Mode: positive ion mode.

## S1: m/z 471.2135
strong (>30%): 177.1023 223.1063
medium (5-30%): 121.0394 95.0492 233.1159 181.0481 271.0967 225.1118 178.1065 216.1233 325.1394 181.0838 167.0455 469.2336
Ranked ion formulas (unconfirmed): C25H31N2O7+ (89% of fragment height). Elutes at 3.7 min.

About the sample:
Organism or sample type: Paraphoma fimeti
Mass spectrometer: impact HD
Preparation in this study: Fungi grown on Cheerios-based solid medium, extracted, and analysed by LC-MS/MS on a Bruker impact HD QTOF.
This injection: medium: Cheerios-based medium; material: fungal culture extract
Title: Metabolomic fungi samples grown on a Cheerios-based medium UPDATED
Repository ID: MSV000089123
